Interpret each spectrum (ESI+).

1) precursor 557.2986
over 50% at m/z 313.2736 [C19H37O3+].
15 to 50% at m/z 239.2366 [C16H31O+]; 95.0860 [C7H11+]; 57.0706 [C4H9+]; 71.0862 [C5H11+]; 85.1018 [C6H13+]; 109.1014 [C8H13+]; 220.9319.
up to 15% at m/z 83.0861 [C6H11+]; 81.0705 [C6H9+].
Annotation: Probably SQMG 16:0, C25H48O11S, as [M+H]+. Estimated probability 0.71. RT 7.6 min.

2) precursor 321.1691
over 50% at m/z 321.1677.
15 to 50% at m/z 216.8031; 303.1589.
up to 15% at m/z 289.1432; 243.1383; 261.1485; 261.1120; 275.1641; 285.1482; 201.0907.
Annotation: Neutral losses: H2O to 303.1589, CH4O to 289.1432, CH2O2 to 275.1641, C2H4O2 to 261.1485. No formula scored well. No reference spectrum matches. RT 7.6 min.

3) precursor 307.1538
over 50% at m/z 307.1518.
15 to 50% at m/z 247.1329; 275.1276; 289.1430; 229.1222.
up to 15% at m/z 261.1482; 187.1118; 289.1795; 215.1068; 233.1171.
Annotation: Neutral losses: H2O to 289.1430, CH4O to 275.1276, CH2O2 to 261.1482, C2H4O2 to 247.1329. No formula scored well. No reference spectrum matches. RT 7.6 min.

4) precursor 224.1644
over 50% at m/z 224.1643 [precursor].
15 to 50% at m/z 206.1539 [C13H20NO+ (H2O lost)].
up to 15% at m/z 200.9725; 164.1069 [C10H14NO+ (C3H8O lost)]; 155.9745; 159.9692; 182.9851; 177.9565; 164.1151; 141.9586.
Annotation: Tentative composition C13H22NO2+. This spectrum alone may not be enough to confirm it. Estimated probability 0.79. RT 7.7 min.
Ranked candidates for C13H21NO2 [M+H]+: CC(C)C=C1CC(C)(O)C2CCCN2C1=O, p=17%; something else, p=83%

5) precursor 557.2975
over 50% at m/z 313.2737 [C19H37O3+].
15 to 50% at m/z 239.2370 [C16H31O+]; 95.0861 [C7H11+]; 71.0862 [C5H11+]; 57.0706 [C4H9+].
up to 15% at m/z 81.0705 [C6H9+]; 83.0861 [C6H11+]; 109.1017 [C8H13+]; 85.1019 [C6H13+]; 67.0549 [C5H7+].
Annotation: Probably SQMG 16:0, C25H48O11S, as [M+H]+. Estimated probability 0.72. RT 7.7 min.

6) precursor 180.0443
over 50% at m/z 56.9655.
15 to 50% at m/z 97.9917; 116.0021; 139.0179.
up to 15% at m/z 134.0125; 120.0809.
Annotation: Probably not a sample metabolite as such: calcium adduct ion, CaC6H10N3O+. Estimated probability 0.90. RT 7.7 min.

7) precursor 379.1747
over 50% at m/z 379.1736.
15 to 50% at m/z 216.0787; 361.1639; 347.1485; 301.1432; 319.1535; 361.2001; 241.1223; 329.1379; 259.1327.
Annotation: Neutral losses: CH4O to 347.1485, C2H4O2 to 319.1535. No formula scored well. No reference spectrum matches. RT 7.7 min.

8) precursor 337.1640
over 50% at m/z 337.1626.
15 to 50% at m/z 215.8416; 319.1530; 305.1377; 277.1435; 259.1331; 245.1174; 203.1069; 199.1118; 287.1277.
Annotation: Neutral losses: CH4O to 305.1377, C2H4O2 to 277.1435. No formula scored well. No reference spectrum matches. RT 7.8 min.

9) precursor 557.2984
over 50% at m/z 313.2737 [C19H37O3+].
15 to 50% at m/z 216.9308; 239.2369 [C16H31O+]; 71.0862 [C5H11+]; 95.0860 [C7H11+]; 85.1017 [C6H13+]; 57.0707 [C4H9+]; 109.1015 [C8H13+].
up to 15% at m/z 83.0862 [C6H11+]; 81.0705 [C6H9+].
Annotation: Probably SQMG 16:0, C25H48O11S, as [M+H]+. Estimated probability 0.71. RT 7.8 min.

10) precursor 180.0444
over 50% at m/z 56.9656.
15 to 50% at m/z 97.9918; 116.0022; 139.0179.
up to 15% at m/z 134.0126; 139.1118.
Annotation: Probably not a sample metabolite as such: calcium adduct ion, CaC6H10N3O+. Estimated probability 0.90. RT 7.8 min.

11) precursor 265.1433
over 50% at m/z 265.1429 [precursor].
15 to 50% at m/z 233.1171 [C14H17O3+ (CH4O lost)]; 187.1117 [C13H15O+ (C2H6O3 lost)]; 205.1223 [C13H17O2+ (C2H4O2 lost)]; 191.1065 [C12H15O2+ (C3H6O2 lost)]; 121.0650 [C8H9O+]; 135.0441 [C8H7O2+]; 251.1275 [C14H19O4+ (CH2 lost)]; 223.1327 [C13H19O3+ (C2H2O lost)]; 163.1115 [C11H15O+].
Annotation: Composition C15H21O4+; not identified further. This scan alone may not settle the call. Estimated probability 0.98. RT 7.8 min.

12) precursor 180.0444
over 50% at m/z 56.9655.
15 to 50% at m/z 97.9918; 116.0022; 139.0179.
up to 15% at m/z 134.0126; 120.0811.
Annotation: Probably not a sample metabolite as such: calcium adduct ion, CaC6H10N3O+. Estimated probability 0.94. RT 7.9 min.

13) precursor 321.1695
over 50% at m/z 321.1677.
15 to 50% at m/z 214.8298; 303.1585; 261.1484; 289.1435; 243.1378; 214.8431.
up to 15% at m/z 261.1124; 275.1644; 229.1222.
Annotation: Neutral losses: CH4O to 289.1435, CH2O2 to 275.1644, C2H4O2 to 261.1484. No formula scored well. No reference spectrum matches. RT 8.0 min.

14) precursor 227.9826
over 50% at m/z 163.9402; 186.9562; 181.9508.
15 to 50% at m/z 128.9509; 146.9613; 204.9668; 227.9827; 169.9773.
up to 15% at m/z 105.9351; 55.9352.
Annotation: Reads as inorganic or metal-containing ion. Estimated probability 0.80. RT 8.0 min.

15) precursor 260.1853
over 50% at m/z 215.0692; 193.1224 [C12H17O2+ (CH9NO2 lost)]; 229.1436 [C12H21O4+ (CH5N lost)]; 243.1593 [C13H23O4+ (NH3 lost)].
15 to 50% at m/z 225.1483 [C13H21O3+ (H2O + NH3 lost)]; 147.1167 [C11H15+]; 215.0825; 165.1275 [C11H17O+ (C2H9NO3 lost)]; 211.1328 [C12H19O3+ (CH7NO lost)].
up to 15% at m/z 175.1117 [C12H15O+ (CH11NO3 lost)].
Annotation: Ion C13H26NO4+, likely [M+NH4]+ of C13H22O4; structure open. Estimated probability 0.93. RT 8.0 min.

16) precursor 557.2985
over 50% at m/z 313.2736 [C19H37O3+].
15 to 50% at m/z 239.2370 [C16H31O+]; 71.0862 [C5H11+]; 57.0706 [C4H9+]; 95.0860 [C7H11+].
up to 15% at m/z 85.1018 [C6H13+]; 81.0705 [C6H9+]; 83.0862 [C6H11+]; 109.1016 [C8H13+]; 220.9443.
Annotation: Probably SQMG 16:0, C25H48O11S, as [M+H]+. Estimated probability 0.72. RT 8.1 min.

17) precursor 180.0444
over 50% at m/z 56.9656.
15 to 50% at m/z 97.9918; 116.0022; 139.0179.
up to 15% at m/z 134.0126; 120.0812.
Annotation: Probably not a sample metabolite as such: calcium adduct ion, CaC6H10N3O+. Estimated probability 0.90. RT 8.1 min.

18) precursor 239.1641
over 50% at m/z 207.1379 [C13H19O2+ (CH4O lost)]; 95.0496 [C6H7O+]; 207.1015; 239.1642 [precursor].
15 to 50% at m/z 135.1168 [C10H15+]; 175.1481 [C13H19+ (CH2O2 + H2O lost)]; 179.1066 [C11H15O2+ (C3H8O lost)]; 95.0860 [C7H11+]; 119.0858 [C9H11+]; 193.1588 [C13H21O+ (CH2O2 lost)].
Annotation: Ion C14H23O3+, likely [M+H]+ of C14H22O3; structure open. Estimated probability 0.86. RT 8.1 min.

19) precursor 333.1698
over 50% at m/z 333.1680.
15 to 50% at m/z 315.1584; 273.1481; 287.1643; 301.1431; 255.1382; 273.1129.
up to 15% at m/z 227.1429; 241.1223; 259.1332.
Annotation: Neutral losses: CH2O2 to 287.1643. No formula scored well. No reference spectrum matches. RT 8.1 min.

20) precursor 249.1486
over 50% at m/z 249.1484 [precursor]; 208.1276.
15 to 50% at m/z 189.0910 [C12H13O2+ (C3H8O lost)]; 217.0860; 189.1275 [C13H17O+ (C2H4O2 lost)]; 231.1380 [C15H19O2+ (H2O lost)]; 216.8344; 217.1222 [C14H17O2+ (CH4O lost)]; 216.8210; 161.0963 [C11H13O+ (C4H8O2 lost)].
Annotation: Composition C15H21O3+; not identified further. Estimated probability 1.00. RT 8.1 min.

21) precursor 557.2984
over 50% at m/z 313.2734 [C19H37O3+].
15 to 50% at m/z 239.2368 [C16H31O+]; 95.0860 [C7H11+]; 71.0862 [C5H11+]; 57.0706 [C4H9+]; 81.0705 [C6H9+]; 109.1015 [C8H13+]; 83.0861 [C6H11+].
up to 15% at m/z 85.1018 [C6H13+]; 257.2474 [C16H33O2+].
Annotation: Probably SQMG 16:0, C25H48O11S, as [M+H]+. Estimated probability 0.73. RT 8.2 min.

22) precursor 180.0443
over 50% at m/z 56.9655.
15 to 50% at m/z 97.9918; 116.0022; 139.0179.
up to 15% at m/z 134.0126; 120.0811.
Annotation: Probably not a sample metabolite as such: calcium adduct ion, CaC6H10N3O+. Estimated probability 0.94. RT 8.2 min.

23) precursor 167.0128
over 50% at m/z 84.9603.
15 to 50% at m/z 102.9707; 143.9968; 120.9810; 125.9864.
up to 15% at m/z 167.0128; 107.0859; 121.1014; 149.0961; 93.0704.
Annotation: Reads as inorganic or metal-containing ion. Estimated probability 0.80. RT 8.2 min.

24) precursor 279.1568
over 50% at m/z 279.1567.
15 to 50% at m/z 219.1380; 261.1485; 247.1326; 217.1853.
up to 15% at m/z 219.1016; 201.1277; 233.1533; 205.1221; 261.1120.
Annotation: Composition C14H24NaO4+; not identified further. Another ion of the same compound would help confirm this. RT 8.2 min.

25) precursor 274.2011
over 50% at m/z 225.1484 [C13H21O3+ (CH7NO lost)]; 228.1311.
15 to 50% at m/z 210.1206; 207.1382 [C13H19O2+ (CH9NO2 lost)]; 239.1642 [C14H23O3+ (H2O + NH3 lost)]; 164.1151; 109.0651 [C7H9O+]; 242.1466; 192.1101; 168.1100.
Annotation: Ion C14H28NO4+, likely [M+NH4]+ of C14H24O4; structure open. This scan alone may not settle the call. Estimated probability 0.93. RT 8.2 min.

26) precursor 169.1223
over 50% at m/z 123.1170 [C9H15+ (CH2O2 lost)]; 81.0705 [C6H9+ (C4H8O2 lost)].
15 to 50% at m/z 169.1223 [precursor]; 67.0549 [C5H7+]; 57.0343 [C3H5O+].
up to 15% at m/z 151.1118 [C10H15O+ (H2O lost)]; 95.0860 [C7H11+ (C3H6O2 lost)]; 133.1013 [C10H13+ (2 H2O lost)]; 109.0652 [C7H9O+ (C3H8O lost)]; 109.1016 [C8H13+ (C2H4O2 lost)].
Annotation: Ion C10H17O2+, likely [M+H]+ of C10H16O2; structure open. Estimated probability 0.77. RT 8.2 min.
Ranked candidates for C10H16O2 [M+H]+: Chrysanthemic acid, CC(C)=CC1C(C(=O)O)C1(C)C, p=10%; CC1COC(=O)C2C(C)CCC12, p=7%; something else, p=83%

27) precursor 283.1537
over 50% at m/z 223.1329 [C13H19O3+ (C2H4O2 lost)]; 283.1526 [precursor]; 247.1691; 233.1172 [C14H17O3+ (CH6O2 lost)]; 191.1071 [C12H15O2+ (C3H8O3 lost)]; 205.1222 [C13H17O2+ (C2H6O3 lost)]; 265.1805; 251.1276 [C14H19O4+ (CH4O lost)]; 163.1118 [C11H15O+]; 173.0963 [C12H13O+].
Annotation: Ion C15H23O5+, likely [M+H]+ of C15H22O5; structure open. Estimated probability 0.89. RT 8.2 min.
Ranked candidates for C15H22O5 [M+H]+: artemisinin, CC1CCC2C(C)C(=O)OC3OC4(C)CCC1C32OO4, p=30%; 3,4-dimethyl-5-carboxyethyl-2-furanhexanoic acid, Cc1c(CCCCCC(=O)O)oc(CCC(=O)O)c1C, p=4%; something else, p=66%

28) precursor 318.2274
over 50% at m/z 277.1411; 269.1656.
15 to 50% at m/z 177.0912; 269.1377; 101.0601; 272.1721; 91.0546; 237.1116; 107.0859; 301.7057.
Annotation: By mass alone: 107.0859 C8H11+, 101.0601 C5H9O2+, 91.0546 C7H7+. Possible markers: 91.0546 (benzyl or tropylium). No formula scored well. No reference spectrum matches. RT 8.2 min.

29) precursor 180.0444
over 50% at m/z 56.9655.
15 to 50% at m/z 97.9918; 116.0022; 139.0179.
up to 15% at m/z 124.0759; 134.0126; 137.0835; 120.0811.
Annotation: Probably not a sample metabolite as such: calcium adduct ion, CaC6H10N3O+. Estimated probability 0.90. RT 8.3 min.

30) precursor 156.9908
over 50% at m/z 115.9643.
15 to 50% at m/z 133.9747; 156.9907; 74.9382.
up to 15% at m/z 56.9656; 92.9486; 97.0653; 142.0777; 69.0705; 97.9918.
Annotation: Reads as inorganic or metal-containing ion. Estimated probability 0.80. RT 8.3 min.

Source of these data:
Organism listed for the study: Synechococcus and Environmental
MS platform: Q-Exactive HF
Preparation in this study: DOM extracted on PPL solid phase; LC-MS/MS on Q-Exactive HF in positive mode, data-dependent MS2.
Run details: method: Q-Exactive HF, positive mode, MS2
Data set: InterLab DOM Comparison Lab 8 - Raw and mzML files
Repository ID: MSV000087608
